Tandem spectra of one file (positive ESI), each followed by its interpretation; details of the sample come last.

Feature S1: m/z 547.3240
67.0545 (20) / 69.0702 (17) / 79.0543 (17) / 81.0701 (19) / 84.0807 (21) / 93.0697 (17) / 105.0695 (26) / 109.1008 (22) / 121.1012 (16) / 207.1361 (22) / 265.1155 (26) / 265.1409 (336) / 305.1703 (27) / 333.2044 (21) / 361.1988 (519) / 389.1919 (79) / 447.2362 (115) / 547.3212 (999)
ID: Ion formula probably C29H48NaO8+. Eluted at 318 s.
Peak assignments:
- 105.0695: C8H9+
- 109.1008: C8H13+
- 207.1361: C11H20NaO2+
- 265.1409: C13H22NaO4+
- 333.2044: C18H30NaO4+
- 361.1988: C19H30NaO5+
- 447.2362: C23H36NaO7+
- 547.3212: precursor

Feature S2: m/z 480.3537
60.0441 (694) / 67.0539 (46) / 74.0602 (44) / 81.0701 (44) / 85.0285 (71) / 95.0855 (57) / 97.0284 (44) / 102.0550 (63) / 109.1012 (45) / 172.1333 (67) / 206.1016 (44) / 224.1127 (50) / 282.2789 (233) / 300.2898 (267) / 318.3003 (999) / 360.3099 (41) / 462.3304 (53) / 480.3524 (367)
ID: Tentatively the lipid HexSPB 18:0;O3 (C24H49NO8, [M+H]+). Eluted at 322 s.
Peak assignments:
- 60.0441: C2H6NO+
- 67.0539: C5H7+
- 74.0602: C3H8NO+
- 81.0701: C6H9+
- 85.0285: C4H5O2+
- 95.0855: C7H11+
- 97.0284: C5H5O2+
- 102.0550: C4H8NO2+
- 109.1012: C8H13+
- 172.1333: C9H18NO2+
- 206.1016: C8H16NO5+
- 224.1127: C8H18NO6+
- 282.2789: C18H36NO+
- 300.2898: C18H38NO2+
- 318.3003: C18H40NO3+
- 360.3099: C20H42NO4+
- 480.3524: precursor

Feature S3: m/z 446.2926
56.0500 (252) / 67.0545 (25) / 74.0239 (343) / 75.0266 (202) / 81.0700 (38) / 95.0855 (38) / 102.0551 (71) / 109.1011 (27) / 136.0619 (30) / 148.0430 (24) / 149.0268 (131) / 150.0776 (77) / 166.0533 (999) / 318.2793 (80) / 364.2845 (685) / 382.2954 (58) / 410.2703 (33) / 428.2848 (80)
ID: Ion formula probably C23H44NO5S+. This scan alone may not settle the call. Eluted at 325 s.
Peak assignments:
- 56.0500: C3H6N+
- 74.0239: C2H4NO2+
- 75.0266: C3H7S+
- 102.0551: C4H8NO2+
- 149.0268: C5H9O3S+
- 166.0533: C5H12NO3S+
- 318.2793: C21H36NO+
- 364.2845: C22H38NO3+
- 382.2954: C22H40NO4+

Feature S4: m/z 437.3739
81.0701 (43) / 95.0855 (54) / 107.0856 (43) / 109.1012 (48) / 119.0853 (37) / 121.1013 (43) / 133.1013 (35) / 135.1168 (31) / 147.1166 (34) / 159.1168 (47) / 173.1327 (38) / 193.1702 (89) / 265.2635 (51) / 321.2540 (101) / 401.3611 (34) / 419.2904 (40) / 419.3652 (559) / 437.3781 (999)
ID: Fragments with one fitting formula: 173.1327 C13H17+, 159.1168 C12H15+, 147.1166 C11H15+, 135.1168 C10H15+, 133.1013 C10H13+, 119.0853 C9H11+, 109.1012 C8H13+, 107.0856 C8H11+, 95.0855 C7H11+, 81.0701 C6H9+. Eluted at 328 s.

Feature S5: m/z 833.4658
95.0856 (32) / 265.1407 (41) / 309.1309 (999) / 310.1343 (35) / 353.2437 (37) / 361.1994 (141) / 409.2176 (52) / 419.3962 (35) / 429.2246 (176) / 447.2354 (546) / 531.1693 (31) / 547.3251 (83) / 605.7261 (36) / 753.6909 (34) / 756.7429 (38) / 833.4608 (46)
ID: C43H70NaO14+; most likely C43H70O14 as [M+Na]+. No structure assigned. Eluted at 333 s.
Peak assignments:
- 265.1407: C13H22NaO4+
- 309.1309: C14H22NaO6+
- 361.1994: C19H30NaO5+
- 429.2246: C23H34NaO6+
- 447.2354: C23H36NaO7+
- 833.4608: precursor

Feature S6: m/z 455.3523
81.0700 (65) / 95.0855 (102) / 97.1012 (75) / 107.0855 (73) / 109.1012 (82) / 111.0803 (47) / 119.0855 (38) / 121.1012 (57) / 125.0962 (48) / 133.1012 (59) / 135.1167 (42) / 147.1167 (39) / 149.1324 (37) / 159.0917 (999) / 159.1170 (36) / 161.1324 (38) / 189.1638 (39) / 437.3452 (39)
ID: The ion is C30H47O3+. Much of the strong signal is not assigned to this ion. Eluted at 337 s.

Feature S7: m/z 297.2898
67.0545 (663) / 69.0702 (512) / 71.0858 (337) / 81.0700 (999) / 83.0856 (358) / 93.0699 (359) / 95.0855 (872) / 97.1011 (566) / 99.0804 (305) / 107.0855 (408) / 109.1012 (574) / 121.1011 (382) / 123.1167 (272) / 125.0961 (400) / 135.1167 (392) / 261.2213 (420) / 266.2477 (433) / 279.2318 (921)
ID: Ion formula probably C18H37N2O+. Another ion of the same compound would help confirm this. Eluted at 338 s.
Peak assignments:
- 67.0545: C5H7+
- 69.0702: C5H9+
- 71.0858: C5H11+
- 81.0700: C6H9+
- 83.0856: C6H11+
- 93.0699: C7H9+
- 95.0855: C7H11+
- 97.1011: C7H13+
- 99.0804: C6H11O+
- 107.0855: C8H11+
- 109.1012: C8H13+
- 123.1167: C9H15+
- 125.0961: C8H13O+
- 135.1167: C10H15+
- 266.2477: C17H32NO+

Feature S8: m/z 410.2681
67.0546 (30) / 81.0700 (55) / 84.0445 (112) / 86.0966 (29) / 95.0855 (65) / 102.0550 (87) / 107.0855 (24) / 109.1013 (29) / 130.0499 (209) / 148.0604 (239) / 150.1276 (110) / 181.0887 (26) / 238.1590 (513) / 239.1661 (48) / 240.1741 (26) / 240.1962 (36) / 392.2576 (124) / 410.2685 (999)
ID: Neutral losses: H2O to 392.2576. Fragments with one fitting formula: 150.1276 C10H16N+, 148.0604 C5H10NO4+, 130.0499 C5H8NO3+, 109.1013 C8H13+, 102.0550 C4H8NO2+, 95.0855 C7H11+, 86.0966 C5H12N+, 84.0445 C4H6NO+, 81.0700 C6H9+, 67.0546 C5H7+. Commonly read as 84.0445 (glutamate or glutamine fragment), though other structures fit. Eluted at 339 s.

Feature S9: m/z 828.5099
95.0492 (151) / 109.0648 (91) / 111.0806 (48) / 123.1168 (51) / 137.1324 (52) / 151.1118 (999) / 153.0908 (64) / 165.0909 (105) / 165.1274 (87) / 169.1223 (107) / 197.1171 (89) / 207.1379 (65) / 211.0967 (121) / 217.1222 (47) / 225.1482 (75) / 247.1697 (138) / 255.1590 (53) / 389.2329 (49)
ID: Ion formula probably C43H74NO14+. Eluted at 347 s.
Peak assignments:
- 95.0492: C6H7O+
- 109.0648: C7H9O+
- 111.0806: C7H11O+
- 123.1168: C9H15+
- 137.1324: C10H17+
- 151.1118: C10H15O+
- 153.0908: C9H13O2+
- 165.0909: C10H13O2+
- 165.1274: C11H17O+
- 169.1223: C10H17O2+
- 197.1171: C11H17O3+
- 207.1379: C13H19O2+
- 211.0967: C11H15O4+
- 217.1222: C14H17O2+
- 225.1482: C13H21O3+
- 247.1697: C16H23O2+
- 255.1590: C14H23O4+
- 389.2329: C23H33O5+

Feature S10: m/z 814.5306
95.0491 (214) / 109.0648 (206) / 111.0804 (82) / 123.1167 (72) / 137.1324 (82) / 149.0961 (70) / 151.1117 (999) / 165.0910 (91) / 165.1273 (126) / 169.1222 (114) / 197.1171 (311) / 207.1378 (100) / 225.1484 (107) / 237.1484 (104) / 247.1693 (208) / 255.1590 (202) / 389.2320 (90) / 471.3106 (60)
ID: Fragments with one fitting formula: 169.1222 C10H17O2+, 165.1273 C11H17O+, 151.1117 C10H15O+, 149.0961 C10H13O+, 137.1324 C10H17+, 123.1167 C9H15+, 111.0804 C7H11O+, 109.0648 C7H9O+, 95.0491 C6H7O+. Eluted at 348 s.

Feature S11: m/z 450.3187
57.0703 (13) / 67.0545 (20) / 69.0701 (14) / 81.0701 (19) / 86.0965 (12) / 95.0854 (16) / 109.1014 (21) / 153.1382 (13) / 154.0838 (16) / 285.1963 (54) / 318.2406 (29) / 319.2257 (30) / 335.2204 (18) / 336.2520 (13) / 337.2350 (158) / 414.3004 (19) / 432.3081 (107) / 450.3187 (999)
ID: Ion formula probably C24H45NNaO5+. Eluted at 355 s.
Peak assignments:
- 57.0703: C4H9+
- 67.0545: C5H7+
- 69.0701: C5H9+
- 81.0701: C6H9+
- 86.0965: C5H12N+
- 95.0854: C7H11+
- 109.1014: C8H13+
- 154.0838: C6H13NNaO2+
- 318.2406: C18H33NNaO2+
- 336.2520: C18H35NNaO3+
- 337.2350: C18H34NaO4+
- 432.3081: C24H43NNaO4+
- 450.3187: precursor

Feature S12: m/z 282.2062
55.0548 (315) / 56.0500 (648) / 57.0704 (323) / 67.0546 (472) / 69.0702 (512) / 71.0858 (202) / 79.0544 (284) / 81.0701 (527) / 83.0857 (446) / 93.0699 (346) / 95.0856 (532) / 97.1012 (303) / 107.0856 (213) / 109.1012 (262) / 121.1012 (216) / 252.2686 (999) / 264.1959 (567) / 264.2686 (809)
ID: Ion formula probably C16H28NO3+. Another ion of the same compound would help confirm this. Eluted at 356 s.
Peak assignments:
- 55.0548: C4H7+
- 56.0500: C3H6N+
- 57.0704: C4H9+
- 67.0546: C5H7+
- 69.0702: C5H9+
- 71.0858: C5H11+
- 79.0544: C6H7+
- 81.0701: C6H9+
- 83.0857: C6H11+
- 93.0699: C7H9+
- 95.0856: C7H11+
- 97.1012: C7H13+
- 107.0856: C8H11+
- 109.1012: C8H13+
- 264.1959: C16H26NO2+

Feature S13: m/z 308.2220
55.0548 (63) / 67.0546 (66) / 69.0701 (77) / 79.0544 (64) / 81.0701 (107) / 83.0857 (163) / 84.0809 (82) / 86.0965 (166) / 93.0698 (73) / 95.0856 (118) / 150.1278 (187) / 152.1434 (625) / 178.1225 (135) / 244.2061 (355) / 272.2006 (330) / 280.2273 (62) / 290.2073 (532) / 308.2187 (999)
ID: Neutral losses: 2 H2O to 272.2006, CH2O2 + H2O to 244.2061. Fragments with one fitting formula: 152.1434 C10H18N+, 150.1278 C10H16N+, 95.0856 C7H11+, 93.0698 C7H9+, 86.0965 C5H12N+, 84.0809 C5H10N+, 83.0857 C6H11+, 81.0701 C6H9+, 79.0544 C6H7+, 69.0701 C5H9+, 67.0546 C5H7+. Commonly read as 86.0965 (leucine or isoleucine immonium), though other structures fit. Eluted at 357 s.

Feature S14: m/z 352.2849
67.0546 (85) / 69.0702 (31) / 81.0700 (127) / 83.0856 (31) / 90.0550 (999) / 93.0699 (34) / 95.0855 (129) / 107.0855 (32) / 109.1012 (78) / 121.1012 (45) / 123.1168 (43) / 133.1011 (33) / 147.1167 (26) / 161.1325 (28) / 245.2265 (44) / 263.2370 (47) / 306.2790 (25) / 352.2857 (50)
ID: C21H38NO3+; most likely C21H37NO3 as [M+H]+. No structure assigned. Eluted at 359 s.
Peak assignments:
- 67.0546: C5H7+
- 81.0700: C6H9+
- 90.0550: C3H8NO2+
- 95.0855: C7H11+
- 109.1012: C8H13+
- 123.1168: C9H15+
- 245.2265: C18H29+
- 263.2370: C18H31O+
- 352.2857: precursor

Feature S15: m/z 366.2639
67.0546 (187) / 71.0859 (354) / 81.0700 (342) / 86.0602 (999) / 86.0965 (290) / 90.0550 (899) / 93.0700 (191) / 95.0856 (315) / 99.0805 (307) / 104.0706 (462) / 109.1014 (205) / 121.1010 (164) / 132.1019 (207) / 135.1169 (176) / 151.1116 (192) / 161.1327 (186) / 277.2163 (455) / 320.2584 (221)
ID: Tentatively the lipid FA 18:3;O amide of alanine (C21H35NO4, [M+H]+). Eluted at 361 s.
Peak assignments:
- 67.0546: C5H7+
- 71.0859: C5H11+
- 81.0700: C6H9+
- 86.0602: C4H8NO+
- 86.0965: C5H12N+
- 90.0550: C3H8NO2+
- 93.0700: C7H9+
- 95.0856: C7H11+
- 99.0805: C6H11O+
- 104.0706: C4H10NO2+
- 109.1014: C8H13+
- 132.1019: C6H14NO2+
- 135.1169: C10H15+
- 151.1116: C10H15O+
- 161.1327: C12H17+
- 277.2163: C18H29O2+
- 320.2584: C20H34NO2+

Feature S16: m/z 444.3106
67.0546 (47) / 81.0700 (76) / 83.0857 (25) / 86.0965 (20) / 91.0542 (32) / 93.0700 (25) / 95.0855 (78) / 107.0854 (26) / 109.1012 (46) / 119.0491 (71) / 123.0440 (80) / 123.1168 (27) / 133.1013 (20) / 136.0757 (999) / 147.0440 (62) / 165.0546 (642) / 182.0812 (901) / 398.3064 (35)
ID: Tentatively the lipid FA 18:2 amide of tyrosine (C27H41NO4, [M+H]+). Eluted at 362 s.
Peak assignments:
- 67.0546: C5H7+
- 81.0700: C6H9+
- 95.0855: C7H11+
- 109.1012: C8H13+
- 119.0491: C8H7O+
- 123.0440: C7H7O2+
- 136.0757: C8H10NO+
- 147.0440: C9H7O2+
- 165.0546: C9H9O3+
- 182.0812: C9H12NO3+

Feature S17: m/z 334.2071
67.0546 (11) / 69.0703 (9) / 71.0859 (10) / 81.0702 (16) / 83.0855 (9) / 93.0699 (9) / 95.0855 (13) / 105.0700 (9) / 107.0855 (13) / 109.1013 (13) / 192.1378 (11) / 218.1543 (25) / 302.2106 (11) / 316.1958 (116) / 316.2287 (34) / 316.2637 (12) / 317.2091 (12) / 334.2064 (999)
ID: Neutral losses: H2O to 316.1958. Fragments with one fitting formula: 109.1013 C8H13+, 107.0855 C8H11+, 105.0700 C8H9+, 95.0855 C7H11+, 93.0699 C7H9+, 83.0855 C6H11+, 81.0702 C6H9+, 71.0859 C5H11+, 69.0703 C5H9+, 67.0546 C5H7+. Eluted at 363 s.

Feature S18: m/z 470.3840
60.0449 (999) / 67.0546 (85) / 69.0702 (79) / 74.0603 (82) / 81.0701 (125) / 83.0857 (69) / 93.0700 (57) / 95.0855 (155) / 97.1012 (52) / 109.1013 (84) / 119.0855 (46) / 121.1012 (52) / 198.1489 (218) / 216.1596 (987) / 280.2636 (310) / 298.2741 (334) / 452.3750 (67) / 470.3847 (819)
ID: Tentatively the lipid Cer 27:2;O4 (C27H51NO5, [M+H]+). Eluted at 376 s.
Peak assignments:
- 60.0449: C2H6NO+
- 67.0546: C5H7+
- 69.0702: C5H9+
- 74.0603: C3H8NO+
- 81.0701: C6H9+
- 83.0857: C6H11+
- 93.0700: C7H9+
- 95.0855: C7H11+
- 97.1012: C7H13+
- 109.1013: C8H13+
- 119.0855: C9H11+
- 198.1489: C11H20NO2+
- 216.1596: C11H22NO3+
- 280.2636: C18H34NO+
- 298.2741: C18H36NO2+
- 470.3847: precursor

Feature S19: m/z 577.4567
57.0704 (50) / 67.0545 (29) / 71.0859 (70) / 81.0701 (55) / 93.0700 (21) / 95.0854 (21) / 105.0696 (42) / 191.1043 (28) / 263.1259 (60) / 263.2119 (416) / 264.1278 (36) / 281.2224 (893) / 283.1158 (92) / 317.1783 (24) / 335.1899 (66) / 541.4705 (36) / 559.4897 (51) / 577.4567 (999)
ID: Fragments with one fitting formula: 81.0701 C6H9+, 71.0859 C5H11+. Eluted at 379 s.

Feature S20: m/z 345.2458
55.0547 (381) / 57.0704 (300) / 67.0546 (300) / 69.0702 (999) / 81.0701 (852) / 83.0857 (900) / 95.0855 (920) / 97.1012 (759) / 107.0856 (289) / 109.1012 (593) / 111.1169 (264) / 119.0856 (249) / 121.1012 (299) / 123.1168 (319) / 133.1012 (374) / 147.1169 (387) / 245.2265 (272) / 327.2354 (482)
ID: Neutral losses: H2O to 327.2354. Tentative formulas, best first: C19H37O3S+ 0.75. If C19H37O3S+: assigned ions: 327.2354 C19H35O2S+, 245.2265 C18H29+, 147.1169 C11H15+, 133.1012 C10H13+, 123.1168 C9H15+, 119.0856 C9H11+, 111.1169 C8H15+, 109.1012 C8H13+, 107.0856 C8H11+, 97.1012 C7H13+, 95.0855 C7H11+, 83.0857 C6H11+, 81.0701 C6H9+, 69.0702 C5H9+, 67.0546 C5H7+, 57.0704 C4H9+, 55.0547 C4H7+. Eluted at 381 s.

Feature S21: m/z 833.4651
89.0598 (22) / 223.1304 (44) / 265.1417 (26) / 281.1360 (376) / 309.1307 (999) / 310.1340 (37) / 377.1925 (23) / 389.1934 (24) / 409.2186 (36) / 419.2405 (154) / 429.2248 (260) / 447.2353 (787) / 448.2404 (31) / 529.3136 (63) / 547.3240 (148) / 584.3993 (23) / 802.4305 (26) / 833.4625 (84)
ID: C43H70NaO14+; most likely C43H70O14 as [M+Na]+. No structure assigned. Eluted at 389 s.
Peak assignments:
- 223.1304: C11H20NaO3+
- 281.1360: C13H22NaO5+
- 309.1307: C14H22NaO6+
- 419.2405: C22H36NaO6+
- 429.2248: C23H34NaO6+
- 447.2353: C23H36NaO7+
- 529.3136: C29H46NaO7+
- 547.3240: C29H48NaO8+
- 833.4625: precursor

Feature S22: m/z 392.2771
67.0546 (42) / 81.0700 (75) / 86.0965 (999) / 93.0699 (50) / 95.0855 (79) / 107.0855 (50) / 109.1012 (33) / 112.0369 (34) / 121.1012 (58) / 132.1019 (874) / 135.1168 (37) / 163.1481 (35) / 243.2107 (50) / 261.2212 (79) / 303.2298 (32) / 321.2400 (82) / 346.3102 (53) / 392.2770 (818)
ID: Tentatively the lipid FA 18:1;O amide of alanine (C21H39NO4, [M+Na]+). Another ion of the same compound would help confirm this. Eluted at 398 s.
Peak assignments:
- 67.0546: C5H7+
- 81.0700: C6H9+
- 86.0965: C5H12N+
- 93.0699: C7H9+
- 95.0855: C7H11+
- 107.0855: C8H11+
- 132.1019: C6H14NO2+
- 243.2107: C18H27+
- 261.2212: C18H29O+
- 321.2400: C18H34NaO3+
- 392.2770: precursor

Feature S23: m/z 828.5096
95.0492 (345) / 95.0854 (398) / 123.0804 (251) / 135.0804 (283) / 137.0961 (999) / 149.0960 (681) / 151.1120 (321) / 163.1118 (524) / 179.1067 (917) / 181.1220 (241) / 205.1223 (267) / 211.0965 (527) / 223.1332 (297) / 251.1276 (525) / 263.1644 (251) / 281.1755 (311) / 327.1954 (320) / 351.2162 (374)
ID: Fragments with one fitting formula: 163.1118 C11H15O+, 151.1120 C10H15O+, 149.0960 C10H13O+, 137.0961 C9H13O+, 135.0804 C9H11O+, 123.0804 C8H11O+, 95.0854 C7H11+, 95.0492 C6H7O+. Eluted at 400 s.

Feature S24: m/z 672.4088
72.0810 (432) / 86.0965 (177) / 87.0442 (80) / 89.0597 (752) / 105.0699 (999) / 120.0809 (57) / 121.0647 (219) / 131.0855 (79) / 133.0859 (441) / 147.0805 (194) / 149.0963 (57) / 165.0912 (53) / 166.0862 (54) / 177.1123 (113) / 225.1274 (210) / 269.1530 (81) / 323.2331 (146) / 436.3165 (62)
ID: Ion formula probably C33H63KNO10+. Another ion of the same compound would help confirm this. Eluted at 400 s.
Peak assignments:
- 72.0810: C4H10N+
- 86.0965: C5H12N+
- 87.0442: C4H7O2+
- 89.0597: C4H9O2+
- 105.0699: C8H9+
- 120.0809: C8H10N+
- 121.0647: C8H9O+
- 131.0855: C10H11+
- 133.0859: C6H13O3+
- 147.0805: C10H11O+
- 149.0963: C10H13O+
- 165.0912: C10H13O2+
- 166.0862: C9H12NO2+
- 177.1123: C8H17O4+
- 225.1274: C16H17O+
- 269.1530: C18H21O2+

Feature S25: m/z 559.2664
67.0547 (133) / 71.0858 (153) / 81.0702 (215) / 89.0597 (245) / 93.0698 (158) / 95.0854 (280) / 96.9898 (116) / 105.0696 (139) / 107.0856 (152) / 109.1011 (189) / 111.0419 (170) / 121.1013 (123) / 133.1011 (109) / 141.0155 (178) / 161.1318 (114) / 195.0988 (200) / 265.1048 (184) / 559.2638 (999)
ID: Fragments with one fitting formula: 133.1011 C10H13+, 109.1011 C8H13+, 107.0856 C8H11+, 105.0696 C8H9+, 95.0854 C7H11+, 93.0698 C7H9+, 89.0597 C4H9O2+, 81.0702 C6H9+, 71.0858 C5H11+, 67.0547 C5H7+. Commonly read as 89.0597 (polyethylene glycol unit), though other structures fit. Tentative formulas, best first: C32H40NaO7+ 0.35. Eluted at 404 s.

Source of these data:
Source given for the study: environmental samples
MS platform: Q Exactive
Method: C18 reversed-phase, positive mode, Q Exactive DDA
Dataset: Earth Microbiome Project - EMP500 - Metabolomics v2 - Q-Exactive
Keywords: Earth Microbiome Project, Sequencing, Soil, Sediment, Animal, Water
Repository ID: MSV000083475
